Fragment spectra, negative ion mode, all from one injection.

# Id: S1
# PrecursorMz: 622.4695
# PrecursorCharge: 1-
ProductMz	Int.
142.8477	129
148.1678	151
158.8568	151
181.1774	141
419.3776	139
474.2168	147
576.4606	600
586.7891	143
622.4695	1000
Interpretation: Losses from the precursor: CH2O2 to 576.4606. Tentative composition C36H64NO7-. Elutes at 7.4 min. Energy setting: 35.

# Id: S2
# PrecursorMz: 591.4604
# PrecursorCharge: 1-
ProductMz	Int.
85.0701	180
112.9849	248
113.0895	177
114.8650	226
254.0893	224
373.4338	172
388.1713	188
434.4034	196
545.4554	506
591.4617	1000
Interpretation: Losses from the precursor: CH2O2 to 545.4554. Tentative composition C36H63O6-. This scan alone may not settle the call. Some main peaks are unassigned, so the spectrum may be mixed. Elutes at 7.4 min. Energy setting: 35.

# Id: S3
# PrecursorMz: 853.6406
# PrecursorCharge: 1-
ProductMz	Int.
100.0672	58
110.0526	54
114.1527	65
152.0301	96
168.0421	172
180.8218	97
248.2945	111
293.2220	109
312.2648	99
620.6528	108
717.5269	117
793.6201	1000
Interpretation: Losses from the precursor: C2H4O2 to 793.6201. A weak lead: PE-Cer 44:4;O2, C46H87N2O6P, [M+CH3COO]-. This scan alone may not settle the call. Elutes at 7.6 min. Energy setting: 35.

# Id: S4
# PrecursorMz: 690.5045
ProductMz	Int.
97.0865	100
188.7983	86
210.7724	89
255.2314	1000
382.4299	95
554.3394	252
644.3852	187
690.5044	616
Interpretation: Likely formula C37H74NO8P ([M-H]-, ion C37H73NO8P-). Likely class: Glycerophospholipids. Elutes at 7.5 min. Energy setting: 35.

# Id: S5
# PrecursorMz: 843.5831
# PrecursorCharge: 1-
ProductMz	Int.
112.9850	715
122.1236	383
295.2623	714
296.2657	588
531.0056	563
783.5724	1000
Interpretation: Tentative composition C43H85N2NaO10P-. Another ion of the same compound would help confirm this. Elutes at 7.6 min. Energy setting: 35.

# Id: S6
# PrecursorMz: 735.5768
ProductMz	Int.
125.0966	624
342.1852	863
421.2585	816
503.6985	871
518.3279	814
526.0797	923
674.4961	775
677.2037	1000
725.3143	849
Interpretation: Ion formula C44H79O8-; adduct and structure open. This scan alone may not settle the call. Some main peaks are unassigned, so the spectrum may be mixed. Elutes at 7.6 min. Energy setting: 35.

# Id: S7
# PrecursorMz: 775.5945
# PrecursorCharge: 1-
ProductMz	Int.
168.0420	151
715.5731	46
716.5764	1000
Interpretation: Tentative composition C42H84N2O8P-. Elutes at 7.4 min. Energy setting: 35.

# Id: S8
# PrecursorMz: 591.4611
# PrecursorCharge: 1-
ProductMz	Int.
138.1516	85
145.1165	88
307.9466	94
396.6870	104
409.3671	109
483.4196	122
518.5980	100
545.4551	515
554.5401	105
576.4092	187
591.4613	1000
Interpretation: Losses from the precursor: CH2O2 to 545.4551. Assigned ions: 545.4551 C35H61O4-, 483.4196 C33H55O2-, 409.3671 C26H49O3-. Tentative composition C36H63O6-. Elutes at 7.4 min. Energy setting: 35.

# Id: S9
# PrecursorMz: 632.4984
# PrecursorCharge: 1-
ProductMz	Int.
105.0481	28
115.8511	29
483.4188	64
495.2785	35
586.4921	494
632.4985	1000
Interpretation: Losses from the precursor: CH2O2 to 586.4921. Ranked ion formulas (unconfirmed): C35H71NO6P- (76% of fragment height). If C35H71NO6P-: main product ions: 586.4921 C34H69NO4P-, 483.4188 C33H55O2-. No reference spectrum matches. Elutes at 7.5 min. Energy setting: 35.

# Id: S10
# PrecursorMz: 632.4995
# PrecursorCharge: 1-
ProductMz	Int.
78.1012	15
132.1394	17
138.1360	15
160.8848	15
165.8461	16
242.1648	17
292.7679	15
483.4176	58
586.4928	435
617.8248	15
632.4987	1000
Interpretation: Losses from the precursor: CH2O2 to 586.4928. Ranked ion formulas (unconfirmed): C35H71NO6P- (61% of fragment height); C37H66N3O5- (61% of fragment height); C42H66NO3- (61% of fragment height). If C35H71NO6P-: peaks explained: 586.4928 C34H69NO4P-, 483.4176 C33H55O2-. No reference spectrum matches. Elutes at 7.4 min. Energy setting: 35.

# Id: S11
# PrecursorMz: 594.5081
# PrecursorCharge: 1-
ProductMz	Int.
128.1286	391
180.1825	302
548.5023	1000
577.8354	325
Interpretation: Losses from the precursor: CH2O2 to 548.5023. Ion formula C36H68NO5-; adduct and structure open. Some main peaks are unassigned, so the spectrum may be mixed. Elutes at 7.4 min. Energy setting: 35.

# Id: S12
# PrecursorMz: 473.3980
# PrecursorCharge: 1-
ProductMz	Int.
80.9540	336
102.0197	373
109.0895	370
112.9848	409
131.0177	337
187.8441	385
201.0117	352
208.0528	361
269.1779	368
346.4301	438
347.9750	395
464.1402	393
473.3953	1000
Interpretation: Tentative composition C31H53O3-. Another ion of the same compound would help confirm this. Some main peaks are unassigned, so the spectrum may be mixed. Elutes at 7.6 min. Energy setting: 35.

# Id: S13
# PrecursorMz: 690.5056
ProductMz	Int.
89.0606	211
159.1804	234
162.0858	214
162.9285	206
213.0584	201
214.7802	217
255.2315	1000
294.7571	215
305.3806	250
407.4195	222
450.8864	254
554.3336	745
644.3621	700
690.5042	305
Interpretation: Ion formula C37H73NO8P-; adduct and structure open. This scan alone may not settle the call. Some main peaks are unassigned, so the spectrum may be mixed. Elutes at 7.6 min. Energy setting: 35.

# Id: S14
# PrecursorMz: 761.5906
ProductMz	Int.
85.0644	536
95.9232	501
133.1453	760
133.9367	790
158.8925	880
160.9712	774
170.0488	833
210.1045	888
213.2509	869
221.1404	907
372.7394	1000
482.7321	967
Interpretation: Ion formula C46H81O8-; adduct and structure open. This scan alone may not settle the call. Some main peaks are unassigned, so the spectrum may be mixed. Elutes at 7.5 min. Energy setting: 35.

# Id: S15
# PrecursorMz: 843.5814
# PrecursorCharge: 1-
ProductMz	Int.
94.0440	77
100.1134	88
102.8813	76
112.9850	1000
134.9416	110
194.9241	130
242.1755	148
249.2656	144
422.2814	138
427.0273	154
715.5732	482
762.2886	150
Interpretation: Tentative composition C43H85N2NaO10P-. Another ion of the same compound would help confirm this. Elutes at 7.5 min. Energy setting: 35.

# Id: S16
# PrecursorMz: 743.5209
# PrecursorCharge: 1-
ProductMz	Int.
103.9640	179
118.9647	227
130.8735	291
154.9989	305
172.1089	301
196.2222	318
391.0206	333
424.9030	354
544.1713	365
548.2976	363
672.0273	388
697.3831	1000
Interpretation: Tentative composition C42H76ClO8-. Another ion of the same compound would help confirm this. Some main peaks are unassigned, so the spectrum may be mixed. Elutes at 7.4 min. Energy setting: 35.

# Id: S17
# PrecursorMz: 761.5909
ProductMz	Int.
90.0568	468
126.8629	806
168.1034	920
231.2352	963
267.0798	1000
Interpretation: Ion formula C46H81O8-; adduct and structure open. This scan alone may not settle the call. Some main peaks are unassigned, so the spectrum may be mixed. Elutes at 7.6 min. Energy setting: 35.

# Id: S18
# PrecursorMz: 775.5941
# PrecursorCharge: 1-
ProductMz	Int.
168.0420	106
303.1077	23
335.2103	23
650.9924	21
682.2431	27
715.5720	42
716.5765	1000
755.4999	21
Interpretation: Tentative composition C42H84N2O8P-. Elutes at 7.5 min. Energy setting: 35.

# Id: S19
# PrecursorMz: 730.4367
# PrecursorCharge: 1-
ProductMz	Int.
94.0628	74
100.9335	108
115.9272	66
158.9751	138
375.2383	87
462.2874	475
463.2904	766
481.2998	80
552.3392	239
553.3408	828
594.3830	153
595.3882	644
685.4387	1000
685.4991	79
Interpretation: Ranked ion formulas (unconfirmed): C37H64NO13- (79% of fragment height). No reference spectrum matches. Elutes at 7.4 min. Energy setting: 35.

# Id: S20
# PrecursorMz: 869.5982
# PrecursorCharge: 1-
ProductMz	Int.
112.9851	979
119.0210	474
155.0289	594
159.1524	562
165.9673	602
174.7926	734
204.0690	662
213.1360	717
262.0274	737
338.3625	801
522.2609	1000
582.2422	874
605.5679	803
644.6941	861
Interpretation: Tentative composition C45H87N2NaO10P-. Another ion of the same compound would help confirm this. Elutes at 7.5 min. Energy setting: 35.

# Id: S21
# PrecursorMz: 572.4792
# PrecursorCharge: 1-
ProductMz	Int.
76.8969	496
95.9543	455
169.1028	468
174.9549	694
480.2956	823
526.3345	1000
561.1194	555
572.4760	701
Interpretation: Ion formula C34H67ClNO3-; adduct and structure open. Another ion of the same compound would help confirm this. Some main peaks are unassigned, so the spectrum may be mixed. Elutes at 7.6 min. Energy setting: 35.

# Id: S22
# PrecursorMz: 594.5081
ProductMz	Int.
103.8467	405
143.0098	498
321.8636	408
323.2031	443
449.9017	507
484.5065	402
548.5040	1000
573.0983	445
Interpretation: Losses from the precursor: CH2O2 to 548.5040. Tentative composition C36H68NO5-. Some main peaks are unassigned, so the spectrum may be mixed. Elutes at 7.5 min. Energy setting: 35.

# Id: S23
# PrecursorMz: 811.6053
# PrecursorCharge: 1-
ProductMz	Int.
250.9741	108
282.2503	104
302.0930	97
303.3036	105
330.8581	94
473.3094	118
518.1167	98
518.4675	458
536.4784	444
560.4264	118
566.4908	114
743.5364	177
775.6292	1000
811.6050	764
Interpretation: Losses from the precursor: HCl to 775.6292, C5H8 to 743.5364. No confident formula. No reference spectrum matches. Elutes at 7.6 min. Energy setting: 35.

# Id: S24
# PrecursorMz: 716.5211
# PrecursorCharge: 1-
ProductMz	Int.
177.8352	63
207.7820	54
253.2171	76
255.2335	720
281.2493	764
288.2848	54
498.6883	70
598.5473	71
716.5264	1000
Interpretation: Main product ions: 281.2493 C18H33O2-, 255.2335 C16H31O2-. A weak lead: PE 34:1, C39H76NO8P, [M-H]-. Elutes at 7.6 min. Energy setting: 35.

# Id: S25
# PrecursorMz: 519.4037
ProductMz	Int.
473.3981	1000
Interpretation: Losses from the precursor: CH2O2 to 473.3981. Tentative composition C32H55O5-. Elutes at 7.5 min. Energy setting: 35.

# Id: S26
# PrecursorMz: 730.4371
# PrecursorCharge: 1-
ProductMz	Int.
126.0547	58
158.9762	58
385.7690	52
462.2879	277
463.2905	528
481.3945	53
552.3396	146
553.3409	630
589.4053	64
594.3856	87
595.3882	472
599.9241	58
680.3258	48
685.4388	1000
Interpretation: Ranked ion formulas (unconfirmed): C37H64NO13- (89% of fragment height). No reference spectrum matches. Elutes at 7.6 min. Energy setting: 35.

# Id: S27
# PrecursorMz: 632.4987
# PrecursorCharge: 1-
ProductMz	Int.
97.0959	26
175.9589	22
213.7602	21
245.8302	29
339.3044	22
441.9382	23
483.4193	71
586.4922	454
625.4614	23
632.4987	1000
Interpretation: Losses from the precursor: CH2O2 to 586.4922. Ranked ion formulas (unconfirmed): C37H66N3O5- (54% of fragment height). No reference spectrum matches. Elutes at 7.4 min. Energy setting: 35.

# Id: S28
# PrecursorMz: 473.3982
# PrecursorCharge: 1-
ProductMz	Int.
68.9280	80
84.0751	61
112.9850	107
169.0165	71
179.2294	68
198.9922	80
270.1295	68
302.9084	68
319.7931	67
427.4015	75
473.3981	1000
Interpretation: Tentative composition C31H53O3-. Another ion of the same compound would help confirm this. Elutes at 7.5 min. Energy setting: 35.

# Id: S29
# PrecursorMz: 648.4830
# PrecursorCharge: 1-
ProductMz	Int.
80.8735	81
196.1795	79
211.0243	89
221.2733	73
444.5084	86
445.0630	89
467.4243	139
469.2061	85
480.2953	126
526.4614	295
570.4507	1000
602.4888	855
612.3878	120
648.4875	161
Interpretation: Ranked ion formulas (unconfirmed): C38H66NO7- (63% of fragment height). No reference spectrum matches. Elutes at 7.4 min. Energy setting: 35.

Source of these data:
Source: Homo sapiens
MS platform: Obitrap ID-X Tribrid
Method: HILIC, negative ESI, metabolomics
Decomposition stage: Skeletonised
Clinical group: deceased body donor
Material: tibial bone
Time: 834 days post-mortem
Project: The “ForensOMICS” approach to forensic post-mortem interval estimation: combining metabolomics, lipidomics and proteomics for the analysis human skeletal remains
